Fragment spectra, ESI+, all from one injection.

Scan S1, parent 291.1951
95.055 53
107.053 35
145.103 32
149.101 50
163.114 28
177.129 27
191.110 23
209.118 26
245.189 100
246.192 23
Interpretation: Ion formula C18H27O3+; adduct and structure open. Much of the strong signal is not assigned to this ion. Elutes at 328 s.

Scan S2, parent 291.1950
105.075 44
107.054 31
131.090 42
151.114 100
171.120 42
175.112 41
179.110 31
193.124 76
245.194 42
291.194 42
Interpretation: Ion formula probably C18H27O3+. This scan alone may not settle the call. Much of the strong signal is not assigned to this ion. Elutes at 330 s.

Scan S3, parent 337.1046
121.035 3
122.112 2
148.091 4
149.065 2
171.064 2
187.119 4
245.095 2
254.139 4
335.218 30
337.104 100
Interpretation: Ion formula C18H18NaO5+; adduct and structure open. Another ion of the same compound would help confirm this. Elutes at 335 s.

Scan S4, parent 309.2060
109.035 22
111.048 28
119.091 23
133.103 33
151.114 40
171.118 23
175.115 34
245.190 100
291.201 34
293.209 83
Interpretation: Ion formula C18H29O4+; adduct and structure open. Much of the strong signal is not assigned to this ion. Elutes at 338 s.

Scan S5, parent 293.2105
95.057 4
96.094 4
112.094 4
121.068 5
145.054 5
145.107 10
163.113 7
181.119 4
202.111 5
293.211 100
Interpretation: Ion formula probably C18H29O3+. Elutes at 341 s.

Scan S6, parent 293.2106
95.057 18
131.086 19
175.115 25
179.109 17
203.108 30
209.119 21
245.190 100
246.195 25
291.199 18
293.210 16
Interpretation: Ion formula C18H29O3+; adduct and structure open. Much of the strong signal is not assigned to this ion. Elutes at 345 s.

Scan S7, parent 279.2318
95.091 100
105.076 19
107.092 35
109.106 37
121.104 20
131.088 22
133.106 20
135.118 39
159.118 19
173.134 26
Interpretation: Ion formula probably C18H31O2+. This scan alone may not settle the call. Much of the strong signal is not assigned to this ion. Elutes at 357 s.

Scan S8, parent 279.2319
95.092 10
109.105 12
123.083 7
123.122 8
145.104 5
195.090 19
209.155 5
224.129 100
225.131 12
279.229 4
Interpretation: Ion formula C18H31O2+; adduct and structure open. This scan alone may not settle the call. Much of the strong signal is not assigned to this ion. Elutes at 360 s.

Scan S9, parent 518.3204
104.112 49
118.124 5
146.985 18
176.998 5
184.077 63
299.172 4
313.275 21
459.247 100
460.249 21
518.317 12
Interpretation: Ion formula C24H50NNaO7P+; adduct and structure open. Elutes at 362 s.

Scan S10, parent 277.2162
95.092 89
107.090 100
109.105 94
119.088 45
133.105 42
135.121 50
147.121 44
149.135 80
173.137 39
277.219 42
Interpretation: Ion formula probably C18H29O2+. This scan alone may not settle the call. Much of the strong signal is not assigned to this ion. Elutes at 368 s.

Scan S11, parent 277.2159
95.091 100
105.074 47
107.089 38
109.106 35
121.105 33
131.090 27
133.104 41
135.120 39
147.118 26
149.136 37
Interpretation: Ion formula probably C18H29O2+. This scan alone may not settle the call. Much of the strong signal is not assigned to this ion. Elutes at 369 s.

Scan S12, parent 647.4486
175.111 10
195.100 9 C9H16NaO3+
207.100 100 C10H16NaO3+
208.104 12
247.131 86 C13H20NaO3+
248.135 11
317.207 15
318.215 9
335.218 53
336.222 10
Interpretation: Ion formula probably C36H64NaO8+. (p = 0.59). Elutes at 371 s.

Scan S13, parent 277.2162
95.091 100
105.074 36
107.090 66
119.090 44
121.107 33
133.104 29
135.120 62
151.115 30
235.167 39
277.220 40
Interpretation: Ion formula C18H29O2+; adduct and structure open. This scan alone may not settle the call. Much of the strong signal is not assigned to this ion. Elutes at 373 s.

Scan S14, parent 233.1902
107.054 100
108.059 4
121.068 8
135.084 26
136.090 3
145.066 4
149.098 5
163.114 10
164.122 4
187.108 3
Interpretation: Ion formula probably C16H25O+. This spectrum alone may not be enough to confirm it. Much of the strong signal is not assigned to this ion. Elutes at 379 s.

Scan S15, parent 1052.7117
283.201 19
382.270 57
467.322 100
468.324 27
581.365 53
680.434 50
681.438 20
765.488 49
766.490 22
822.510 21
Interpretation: Tentatively CCCCCCCC(=O)NC(C)(CC)C(=O)NCC(=O)NC(C(=O)NC(C)(C)C(=O)NCC(=O)NCC(=O)NC(C(=O)NC(C)(C)C(=O)NCC(=O)NC(C(=O)NC(CO)CC(C)C)C(C)CC)C(C)C)C(C)C or a related isomer (C51H93N11O12, [M+H]+). Class: Polypeptides. (p = 0.52). Elutes at 382 s.
Chance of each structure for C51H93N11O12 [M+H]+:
  CCCCCCCC(=O)NC(C)(CC)C(=O)NCC(=O)NC(C(=O)NC(C)(C)C(=O)NCC(=O)NCC(=O)NC(C(=O)NC(C)(C)C(=O)NCC(=O)NC(C(=O)NC(CO)CC(C)C)C(C)CC)C(C)C)C(C)C: 0.31
  Hypocrin NPDG G, CCCCCCCC(=O)NC(C)(C)C(=O)NCC(=O)NC(CC(C)C)C(=O)NC(C)(C)C(=O)NCC(=O)NCC(=O)NC(C(=O)NC(C)(C)C(=O)NCC(=O)NC(C(=O)NC(CO)CC(C)C)C(C)CC)C(C)C: 0.04
  none of these: 0.65

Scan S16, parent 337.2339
149.104 7
182.110 7
189.944 7
202.109 7
205.094 6
235.131 100 C12H20NaO3+
236.139 18
278.246 9
294.237 9
296.257 18
Interpretation: [M+Na]+ of C18H34O4; probably Dibutyl sebacate, CCCCOC(=O)CCCCCCCCC(=O)OCCCC or a near isomer. This scan alone may not settle the call. (p = 0.74). Elutes at 384 s.
Chance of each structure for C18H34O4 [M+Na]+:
  Dibutyl sebacate, CCCCOC(=O)CCCCCCCCC(=O)OCCCC: 0.42
  none of these: 0.58

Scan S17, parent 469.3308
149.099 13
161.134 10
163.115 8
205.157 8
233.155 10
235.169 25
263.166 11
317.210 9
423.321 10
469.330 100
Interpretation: Ion formula C30H45O4+; adduct and structure open. Elutes at 386 s.

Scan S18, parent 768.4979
169.136 16 C9H17N2O+
197.130 33 C10H17N2O2+
282.181 100
283.185 14
356.228 12
357.214 10
374.239 11
395.263 24
523.322 14 C20H43N8O8+
768.500 37 C36H66N9O9+ precursor
Interpretation: Ion formula probably C36H66N9O9+. (p = 0.55). Elutes at 392 s.

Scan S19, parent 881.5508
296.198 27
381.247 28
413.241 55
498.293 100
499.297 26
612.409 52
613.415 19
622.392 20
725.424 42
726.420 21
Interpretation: Unassigned. Elutes at 400 s.

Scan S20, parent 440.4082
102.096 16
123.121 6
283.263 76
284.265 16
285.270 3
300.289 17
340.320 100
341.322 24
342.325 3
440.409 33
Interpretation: Ion formula probably C27H54NO3+. This scan alone may not settle the call. Elutes at 404 s.

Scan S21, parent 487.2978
147.118 4
263.046 64 C13H12O4P+
264.050 5
319.037 3
319.109 100 C17H20O4P+
320.111 16
375.171 95 C21H28O4P+
376.178 18
431.231 8
471.313 3
Interpretation: Tentatively CC(C)(C)c1cc2c(c(C(C)(C)C)c1)OP(=O)(O)Oc1c(cc(C(C)(C)C)cc1C(C)(C)C)C2 (C29H43O4P, [M+H]+). (p = 0.57). Elutes at 407 s.
Chance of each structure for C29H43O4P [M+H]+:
  CC(C)(C)c1cc2c(c(C(C)(C)C)c1)OP(=O)(O)Oc1c(cc(C(C)(C)C)cc1C(C)(C)C)C2: 0.57
  none of these: 0.43

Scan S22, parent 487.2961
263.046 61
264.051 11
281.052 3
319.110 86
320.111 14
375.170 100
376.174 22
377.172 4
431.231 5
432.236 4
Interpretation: Ion formula probably C29H44O4P+. This scan alone may not settle the call. Elutes at 409 s.

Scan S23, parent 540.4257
102.096 9
123.121 10
283.263 43 C18H35O2+
284.266 7
300.291 5 C18H38NO2+
340.320 100 C21H42NO2+
341.324 23
366.336 6 C23H44NO2+
537.616 4
540.425 11 C31H58NO6+ precursor
Interpretation: Likely formula C31H57NO6 ([M+H]+, ion C31H58NO6+). Class: Fatty Acyls. (p = 0.81). Elutes at 410 s.
Chance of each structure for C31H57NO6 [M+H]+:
  CCCCCCCCCCCCCCCC(=O)OCCN1C(C)(C)CC(OC(=O)CCC(=O)O)CC1(C)C (in silico): 0.23
  none of these: 0.77

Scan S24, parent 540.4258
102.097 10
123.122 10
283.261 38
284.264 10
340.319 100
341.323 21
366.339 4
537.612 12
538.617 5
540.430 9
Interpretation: Ion formula C31H58NO6+; adduct and structure open. This scan alone may not settle the call. Elutes at 412 s.

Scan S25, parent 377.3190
143.088 22
149.137 15
157.103 100 C12H13+
159.119 49 C12H15+
171.120 18
209.133 22 C16H17+
249.165 24 C19H21+
250.172 29 C19H22+•
375.298 21
377.316 48
Interpretation: Ion formula probably C28H41+. (p = 0.58). Elutes at 418 s.
Chance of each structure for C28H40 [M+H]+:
  Cc1cccc2c1CCC1(C)C2CC=C2C3C(C)C(C)CCC3(C)CCC21C: 0.10
  Cc1cccc2c1CCC1(C)C2CC=C2C3CC(C)(C)CCC3(C)CCC21C: 0.06
  Cc1c2c(cc3c1CCC1(C)C3CCC1C(C)C=CC(C)C(C)C)CCC=C2: 0.05
  none of these: 0.79

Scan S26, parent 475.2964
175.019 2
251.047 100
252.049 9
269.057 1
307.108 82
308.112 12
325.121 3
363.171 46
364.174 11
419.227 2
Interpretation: Ion formula C28H44O4P+; adduct and structure open. This scan alone may not settle the call. Elutes at 420 s.

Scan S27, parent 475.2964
175.016 3
251.047 100 C12H12O4P+
252.050 17
307.109 94 C16H20O4P+
308.113 17
309.115 2
363.171 64
364.173 15
365.176 2
419.233 5
Interpretation: Likely formula C28H43O4P ([M+H]+, ion C28H44O4P+). Class: Organic phosphoric acids and derivatives. (p = 0.90). Elutes at 422 s.
Chance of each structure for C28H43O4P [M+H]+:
  bis(2,4-ditert-butylphenyl) hydrogen phosphate, CC(C)(C)c1ccc(OP(=O)(O)Oc2ccc(C(C)(C)C)cc2C(C)(C)C)c(C(C)(C)C)c1: 0.30
  bis(2,6-ditert-butylphenyl) hydrogen phosphate, CC(C)(C)c1cccc(C(C)(C)C)c1OP(=O)(O)Oc1c(C(C)(C)C)cccc1C(C)(C)C: 0.07
  CC(C)(C)CC(C)(C)c1ccc(OP(=O)(O)Oc2ccc(C(C)(C)CC(C)(C)C)cc2)cc1: 0.04
  bis(3,5-ditert-butylphenyl) hydrogen phosphate, CC(C)(C)c1cc(OP(=O)(O)Oc2cc(C(C)(C)C)cc(C(C)(C)C)c2)cc(C(C)(C)C)c1: 0.03
  none of these: 0.56

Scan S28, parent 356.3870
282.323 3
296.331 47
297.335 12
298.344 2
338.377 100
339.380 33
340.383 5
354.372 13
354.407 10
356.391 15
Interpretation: Ion formula C23H50NO+; adduct and structure open. This scan alone may not settle the call. Elutes at 430 s.

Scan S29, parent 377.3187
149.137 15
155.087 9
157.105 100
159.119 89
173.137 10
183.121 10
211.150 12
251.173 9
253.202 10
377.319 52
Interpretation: By mass alone: 159.119 C12H15+, 155.087 C12H11+. Elutes at 433 s.

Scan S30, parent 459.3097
107.091 16
147.118 19 C11H15+
149.135 100
191.109 56 C12H15O2+
199.149 15 C15H19+
219.211 34 C16H27+
227.143 17 C16H19O+
245.155 27 C16H21O2+
315.232 100 C21H31O2+
316.234 22
Interpretation: Likely formula C28H42O5 ([M+H]+, ion C28H43O5+). (p = 0.85). Elutes at 437 s.
Chance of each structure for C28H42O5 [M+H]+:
  Chaxine B, CC(C)C(C)C=CC(C)C1CCC2C(=CC(=O)OC3(C)CCC(O)CC3=O)C(=O)CCC21C: 0.19
  none of these: 0.81

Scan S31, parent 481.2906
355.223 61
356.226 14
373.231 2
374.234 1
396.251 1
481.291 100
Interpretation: Ion formula probably C28H42NaO5+. This scan alone may not settle the call. Elutes at 439 s.

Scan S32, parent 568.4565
102.098 7
123.120 11
311.294 32 C20H39O2+
312.297 9
328.321 3
368.351 100 C23H46NO2+
369.355 27
394.368 5 C25H48NO2+
565.652 5
568.455 14 C33H62NO6+ precursor
Interpretation: Likely formula C33H61NO6 ([M+H]+, ion C33H62NO6+). This scan alone may not settle the call. (p = 0.80). Elutes at 443 s.
Chance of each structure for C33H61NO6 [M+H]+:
  CCCCCCCCCCCCCCCCCC(=O)OCCN1C(C)(C)CC(OC(=O)CCC(=O)O)CC1(C)C (in silico): 0.16
  none of these: 0.84

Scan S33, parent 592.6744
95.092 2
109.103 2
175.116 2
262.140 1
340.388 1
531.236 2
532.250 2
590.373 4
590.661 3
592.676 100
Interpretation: Ion formula probably C41H86N+. This scan alone may not settle the call. Elutes at 451 s.

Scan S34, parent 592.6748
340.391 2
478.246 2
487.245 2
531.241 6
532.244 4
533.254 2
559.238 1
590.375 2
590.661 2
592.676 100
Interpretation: Ion formula probably C41H86N+. This scan alone may not settle the call. Elutes at 452 s.

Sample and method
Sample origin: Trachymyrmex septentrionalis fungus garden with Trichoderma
MS platform: impact
Sample metadata: extract: dichloromethane-methanol 2:1; material: fungus garden
Title: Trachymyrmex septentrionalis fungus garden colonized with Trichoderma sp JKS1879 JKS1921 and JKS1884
